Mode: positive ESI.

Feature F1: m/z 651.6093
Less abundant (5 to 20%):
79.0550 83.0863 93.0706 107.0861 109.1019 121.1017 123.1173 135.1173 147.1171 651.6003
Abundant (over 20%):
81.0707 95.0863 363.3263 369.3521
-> Tentatively the lipid CE 18:1 (C45H78O2, [M+H]+). Retention time: 17.2 min.
Annotated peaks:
m/z 79.0550 C6H7+
m/z 81.0707 C6H9+
m/z 83.0863 C6H11+
m/z 93.0706 C7H9+
m/z 95.0863 C7H11+
m/z 107.0861 C8H11+
m/z 109.1019 C8H13+
m/z 121.1017 C9H13+
m/z 123.1173 C9H15+
m/z 135.1173 C10H15+
m/z 147.1171 C11H15+
m/z 363.3263 C24H43O2+
m/z 369.3521 C27H45+

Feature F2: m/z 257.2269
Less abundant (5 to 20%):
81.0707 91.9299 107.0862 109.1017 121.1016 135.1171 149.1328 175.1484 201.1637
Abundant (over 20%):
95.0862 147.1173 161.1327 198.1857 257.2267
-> The ion is C19H29+. Retention time: 17.3 min.
Chance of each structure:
CC12C=CCC1C1CC=C3CCCCC3(C)C1CC2 as [M+H]+: 0.21
Androstenol, CC12C=CCC1C1CCC3CC(O)CCC3(C)C1CC2 as [M+H-H2O]+: 0.07
Androstane-3,17-diol, CC12CCC3C(CCC4CC(O)CCC43C)C1CCC2O as [M+H-2H2O]+: 0.06
CC12CCCC=C1CCC1C2CCC2(C)C(O)CCC12 as [M+H-H2O]+: 0.04
other: 0.62
Annotated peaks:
m/z 81.0707 C6H9+
m/z 95.0862 C7H11+
m/z 107.0862 C8H11+
m/z 109.1017 C8H13+
m/z 121.1016 C9H13+
m/z 135.1171 C10H15+
m/z 147.1173 C11H15+
m/z 149.1328 C11H17+
m/z 161.1327 C12H17+ (loss of C7H12)
m/z 175.1484 C13H19+ (loss of C6H10)
m/z 201.1637 C15H21+ (loss of C4H8)
m/z 257.2267 C19H29+ precursor

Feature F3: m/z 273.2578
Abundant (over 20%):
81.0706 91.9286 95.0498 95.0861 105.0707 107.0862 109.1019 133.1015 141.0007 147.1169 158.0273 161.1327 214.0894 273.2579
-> Tentative composition C20H33+. Retention time: 17.3 min.
Annotated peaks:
m/z 81.0706 C6H9+
m/z 95.0861 C7H11+
m/z 105.0707 C8H9+
m/z 107.0862 C8H11+
m/z 109.1019 C8H13+
m/z 133.1015 C10H13+
m/z 147.1169 C11H15+
m/z 161.1327 C12H17+
m/z 273.2579 C20H33+ precursor

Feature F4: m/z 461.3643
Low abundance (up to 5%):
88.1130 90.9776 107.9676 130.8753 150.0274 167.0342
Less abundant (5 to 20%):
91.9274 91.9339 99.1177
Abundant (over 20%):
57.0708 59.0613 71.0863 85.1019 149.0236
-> [M+H]+ of C29H48O4; a weak lead is CC(C)CCCCCCCCOC(=O)c1ccccc1C(=O)OCCCCCCCC(C)C or something close to it. Retention time: 17.3 min.
Chance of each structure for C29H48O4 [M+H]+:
CC(C)CCCCCCCCOC(=O)c1ccccc1C(=O)OCCCCCCCC(C)C: 0.08
1-O-decyl 2-O-undecyl benzene-1,2-dicarboxylate, CCCCCCCCCCCOC(=O)c1ccccc1C(=O)OCCCCCCCCCC: 0.08
CC(C)CCCCCCCCCCOC(=O)c1ccccc1C(=O)OCCCCCC(C)C: 0.05
1-O-decyl 2-O-(9-methyldecyl) benzene-1,2-dicarboxylate, CCCCCCCCCCOC(=O)c1ccccc1C(=O)OCCCCCCCCC(C)C: 0.04
2-O-(8-methylnonyl) 1-O-undecyl benzene-1,2-dicarboxylate, CCCCCCCCCCCOC(=O)c1ccccc1C(=O)OCCCCCCCC(C)C: 0.03
other: 0.72
Annotated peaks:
m/z 57.0708 C4H9+
m/z 71.0863 C5H11+
m/z 85.1019 C6H13+
m/z 99.1177 C7H15+
m/z 149.0236 C8H5O3+

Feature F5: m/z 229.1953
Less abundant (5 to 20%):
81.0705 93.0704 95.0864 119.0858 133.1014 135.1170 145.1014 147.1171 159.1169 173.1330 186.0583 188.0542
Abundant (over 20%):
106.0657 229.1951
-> The ion is C17H25+. Retention time: 17.3 min.
Annotated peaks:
m/z 81.0705 C6H9+
m/z 93.0704 C7H9+
m/z 95.0864 C7H11+
m/z 119.0858 C9H11+
m/z 133.1014 C10H13+ (loss of C7H12)
m/z 135.1170 C10H15+ (loss of C7H10)
m/z 145.1014 C11H13+ (loss of C6H12)
m/z 147.1171 C11H15+ (loss of C6H10)
m/z 159.1169 C12H15+ (loss of C5H10)
m/z 173.1330 C13H17+ (loss of C4H8)
m/z 229.1951 C17H25+ precursor

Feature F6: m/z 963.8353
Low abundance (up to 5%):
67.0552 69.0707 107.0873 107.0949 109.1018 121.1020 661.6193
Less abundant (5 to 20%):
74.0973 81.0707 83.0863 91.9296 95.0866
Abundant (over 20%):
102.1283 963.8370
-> Tentative composition C61H112NaO6+. Retention time: 17.3 min.

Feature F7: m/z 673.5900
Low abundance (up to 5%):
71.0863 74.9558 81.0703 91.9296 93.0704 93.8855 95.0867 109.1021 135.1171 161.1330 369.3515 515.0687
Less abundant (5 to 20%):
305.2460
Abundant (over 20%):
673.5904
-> C45H78NaO2+; most likely C45H78O2 as [M+Na]+. No structure assigned. A better scan would help confirm this. Retention time: 17.3 min.
Annotated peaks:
m/z 71.0863 C5H11+
m/z 81.0703 C6H9+
m/z 93.0704 C7H9+
m/z 95.0867 C7H11+
m/z 109.1021 C8H13+
m/z 135.1171 C10H15+
m/z 161.1330 C12H17+
m/z 305.2460 C18H34NaO2+
m/z 673.5904 C45H78NaO2+ precursor

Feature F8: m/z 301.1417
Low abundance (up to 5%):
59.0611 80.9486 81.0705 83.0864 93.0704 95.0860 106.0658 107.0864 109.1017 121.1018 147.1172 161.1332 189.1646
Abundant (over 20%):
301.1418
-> Tentative composition C13H21N2O6+. The call may need more than this one scan. Retention time: 17.3 min.
Annotated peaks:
m/z 59.0611 C2H7N2+
m/z 81.0705 C6H9+
m/z 83.0864 C6H11+
m/z 93.0704 C7H9+
m/z 95.0860 C7H11+
m/z 106.0658 C7H8N+
m/z 107.0864 C8H11+
m/z 109.1017 C8H13+
m/z 121.1018 C9H13+
m/z 147.1172 C11H15+
m/z 161.1332 C12H17+
m/z 301.1418 C13H21N2O6+ precursor

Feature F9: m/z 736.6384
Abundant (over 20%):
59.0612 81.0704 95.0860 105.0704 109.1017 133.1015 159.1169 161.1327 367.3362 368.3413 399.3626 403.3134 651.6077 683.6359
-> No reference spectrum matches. No formula scored well. By mass alone: 109.1017 C8H13+, 105.0704 C8H9+, 95.0860 C7H11+, 81.0704 C6H9+, 59.0612 C2H7N2+. Retention time: 17.3 min.

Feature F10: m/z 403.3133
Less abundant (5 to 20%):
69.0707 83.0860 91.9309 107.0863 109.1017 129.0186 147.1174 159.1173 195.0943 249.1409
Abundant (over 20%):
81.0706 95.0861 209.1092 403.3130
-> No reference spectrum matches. Ranked ion formulas (unconfirmed): C28H39N2+ (score 0.10, explains 85%). By mass alone: 147.1174 C11H15+, 109.1017 C8H13+, 107.0863 C8H11+, 95.0861 C7H11+, 83.0860 C6H11+, 81.0706 C6H9+, 69.0707 C5H9+. Retention time: 17.3 min.

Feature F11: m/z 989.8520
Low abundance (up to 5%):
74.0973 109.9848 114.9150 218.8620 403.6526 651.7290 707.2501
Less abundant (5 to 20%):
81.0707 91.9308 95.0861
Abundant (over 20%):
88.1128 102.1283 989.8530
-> The ion is C63H114NaO6+. A better scan would help confirm this. Retention time: 17.4 min.

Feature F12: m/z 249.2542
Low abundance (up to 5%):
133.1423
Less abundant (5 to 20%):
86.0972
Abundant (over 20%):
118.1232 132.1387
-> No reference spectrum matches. No formula scored well. By mass alone: 132.1387 C7H18NO+, 118.1232 C6H16NO+. Retention time: 17.4 min.

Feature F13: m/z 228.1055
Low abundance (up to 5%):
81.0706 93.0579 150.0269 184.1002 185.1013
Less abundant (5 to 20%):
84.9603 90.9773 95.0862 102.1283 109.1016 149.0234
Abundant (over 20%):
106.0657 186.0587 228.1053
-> Tentative composition C11H18NO2S+. The call may need more than this one scan. Retention time: 17.5 min.
Annotated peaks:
m/z 81.0706 C6H9+
m/z 95.0862 C7H11+
m/z 106.0657 C7H8N+
m/z 109.1016 C8H13+
m/z 185.1013 C10H17OS+ (loss of HNCO)
m/z 186.0587 C8H12NO2S+ (loss of C3H6)
m/z 228.1053 C11H18NO2S+ precursor

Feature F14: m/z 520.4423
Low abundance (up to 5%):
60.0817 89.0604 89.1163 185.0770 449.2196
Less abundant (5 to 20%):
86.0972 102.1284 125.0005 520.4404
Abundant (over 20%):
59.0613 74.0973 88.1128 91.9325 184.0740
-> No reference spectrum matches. No formula scored well. By mass alone: 102.1284 C6H16N+, 88.1128 C5H14N+, 86.0972 C5H12N+, 74.0973 C4H12N+, 59.0613 C2H7N2+. Retention time: 17.5 min.

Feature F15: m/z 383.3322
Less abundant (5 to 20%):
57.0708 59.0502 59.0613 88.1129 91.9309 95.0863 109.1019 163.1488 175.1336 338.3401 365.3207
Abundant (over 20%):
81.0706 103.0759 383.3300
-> The ion is C27H43O+. A better scan would help confirm this. Retention time: 17.5 min.

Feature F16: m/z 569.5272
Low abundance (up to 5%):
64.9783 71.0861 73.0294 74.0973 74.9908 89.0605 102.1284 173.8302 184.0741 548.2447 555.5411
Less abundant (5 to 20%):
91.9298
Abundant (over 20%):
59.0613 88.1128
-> Tentative composition C34H69N2O4+. Another ion of the same compound would help confirm this. Retention time: 17.5 min.
Annotated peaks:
m/z 59.0613 C2H7N2+
m/z 88.1128 C5H14N+

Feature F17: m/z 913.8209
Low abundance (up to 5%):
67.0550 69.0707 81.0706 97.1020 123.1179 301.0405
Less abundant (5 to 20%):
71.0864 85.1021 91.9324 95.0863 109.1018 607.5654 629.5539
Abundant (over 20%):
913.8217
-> Tentative composition C57H110NaO6+. Retention time: 17.6 min.
Annotated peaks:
m/z 67.0550 C5H7+
m/z 69.0707 C5H9+
m/z 71.0864 C5H11+
m/z 81.0706 C6H9+
m/z 85.1021 C6H13+
m/z 95.0863 C7H11+
m/z 97.1020 C7H13+
m/z 109.1018 C8H13+
m/z 123.1179 C9H15+
m/z 629.5539 C39H74NaO4+
m/z 913.8217 C57H110NaO6+ precursor

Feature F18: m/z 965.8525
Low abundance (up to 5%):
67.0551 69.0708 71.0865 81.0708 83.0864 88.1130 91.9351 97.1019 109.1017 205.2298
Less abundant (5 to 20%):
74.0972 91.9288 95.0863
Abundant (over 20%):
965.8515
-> The ion is C61H114NaO6+. Another ion of the same compound would help confirm this. Retention time: 17.6 min.

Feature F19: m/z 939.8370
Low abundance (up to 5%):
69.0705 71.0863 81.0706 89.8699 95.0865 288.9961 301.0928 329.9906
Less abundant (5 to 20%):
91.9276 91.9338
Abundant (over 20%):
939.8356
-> Tentative composition C56H111N2O8+. A better scan would help confirm this. Retention time: 17.6 min.

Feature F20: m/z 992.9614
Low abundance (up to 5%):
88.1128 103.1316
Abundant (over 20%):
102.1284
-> The ion is C63H126NO6+. A better scan would help confirm this. Retention time: 17.6 min.

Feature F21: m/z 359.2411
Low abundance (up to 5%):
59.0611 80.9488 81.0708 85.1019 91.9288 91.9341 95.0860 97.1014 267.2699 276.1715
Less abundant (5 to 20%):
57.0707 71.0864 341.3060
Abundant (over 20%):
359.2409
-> C17H36NaO6+; most likely C17H36O6 as [M+Na]+. No structure assigned. Another ion of the same compound would help confirm this. Retention time: 17.6 min.
Annotated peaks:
m/z 57.0707 C4H9+
m/z 71.0864 C5H11+
m/z 81.0708 C6H9+
m/z 85.1019 C6H13+
m/z 95.0860 C7H11+
m/z 97.1014 C7H13+
m/z 359.2409 C17H36NaO6+ precursor

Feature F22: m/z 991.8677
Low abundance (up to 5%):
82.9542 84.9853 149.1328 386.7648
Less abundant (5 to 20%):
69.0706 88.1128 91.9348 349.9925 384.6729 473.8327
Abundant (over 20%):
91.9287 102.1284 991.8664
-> The ion is C63H116NaO6+. Another ion of the same compound would help confirm this. Some main peaks are unassigned, so the spectrum may be mixed. Retention time: 17.6 min.

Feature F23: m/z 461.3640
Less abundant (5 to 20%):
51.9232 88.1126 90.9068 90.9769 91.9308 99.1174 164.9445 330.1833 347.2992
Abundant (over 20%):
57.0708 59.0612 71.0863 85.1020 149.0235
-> [M+H]+ of C29H48O4; a weak lead is CC(C)CCCCCCCCOC(=O)c1ccccc1C(=O)OCCCCCCCC(C)C or something close to it. Retention time: 17.7 min.
Chance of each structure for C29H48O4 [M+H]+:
CC(C)CCCCCCCCOC(=O)c1ccccc1C(=O)OCCCCCCCC(C)C: 0.08
1-O-decyl 2-O-undecyl benzene-1,2-dicarboxylate, CCCCCCCCCCCOC(=O)c1ccccc1C(=O)OCCCCCCCCCC: 0.08
CC(C)CCCCCCCCCCOC(=O)c1ccccc1C(=O)OCCCCCC(C)C: 0.05
1-O-decyl 2-O-(9-methyldecyl) benzene-1,2-dicarboxylate, CCCCCCCCCCOC(=O)c1ccccc1C(=O)OCCCCCCCCC(C)C: 0.04
2-O-(8-methylnonyl) 1-O-undecyl benzene-1,2-dicarboxylate, CCCCCCCCCCCOC(=O)c1ccccc1C(=O)OCCCCCCCC(C)C: 0.03
other: 0.72
Annotated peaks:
m/z 57.0708 C4H9+
m/z 71.0863 C5H11+
m/z 85.1020 C6H13+
m/z 99.1174 C7H15+
m/z 149.0235 C8H5O3+
m/z 347.2992 C23H39O2+

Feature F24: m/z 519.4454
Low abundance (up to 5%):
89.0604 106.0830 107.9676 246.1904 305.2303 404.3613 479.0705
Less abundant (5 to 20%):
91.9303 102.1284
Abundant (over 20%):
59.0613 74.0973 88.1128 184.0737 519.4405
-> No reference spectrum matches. No formula scored well. By mass alone: 102.1284 C6H16N+, 88.1128 C5H14N+, 74.0973 C4H12N+, 59.0613 C2H7N2+. Retention time: 17.7 min.

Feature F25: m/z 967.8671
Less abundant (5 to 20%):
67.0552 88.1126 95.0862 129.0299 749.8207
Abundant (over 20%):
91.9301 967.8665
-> Tentative composition C58H115N2O8+. Retention time: 17.8 min.

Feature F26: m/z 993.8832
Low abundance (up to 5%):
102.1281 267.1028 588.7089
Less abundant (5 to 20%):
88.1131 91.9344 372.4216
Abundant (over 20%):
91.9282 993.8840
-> The ion is C63H118NaO6+. Another ion of the same compound would help confirm this. Retention time: 17.9 min.

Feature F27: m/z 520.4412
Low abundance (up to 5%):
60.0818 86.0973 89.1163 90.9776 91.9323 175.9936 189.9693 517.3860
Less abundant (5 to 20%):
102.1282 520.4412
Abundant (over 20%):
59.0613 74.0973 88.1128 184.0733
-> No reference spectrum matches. No formula scored well. By mass alone: 102.1282 C6H16N+, 88.1128 C5H14N+, 74.0973 C4H12N+, 59.0613 C2H7N2+. Retention time: 17.9 min.

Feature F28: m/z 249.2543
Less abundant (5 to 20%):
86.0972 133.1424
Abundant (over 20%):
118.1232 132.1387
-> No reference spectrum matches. No formula scored well. By mass alone: 132.1387 C7H18NO+, 118.1232 C6H16NO+. Retention time: 17.9 min.

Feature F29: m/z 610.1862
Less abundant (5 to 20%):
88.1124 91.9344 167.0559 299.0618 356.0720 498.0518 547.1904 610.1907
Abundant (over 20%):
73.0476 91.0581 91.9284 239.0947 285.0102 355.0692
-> Reads as siloxane background ion. Retention time: 17.9 min.

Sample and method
MS platform: Q-Exactive
Preparation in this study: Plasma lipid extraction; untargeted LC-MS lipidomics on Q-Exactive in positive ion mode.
Sample: run type: pooled QC
Project: Systematic analyses of early-stage lung cancer by scRNA-seq and lipidomic reveals aberrant lipid metabolism as detection biomarkers
Repository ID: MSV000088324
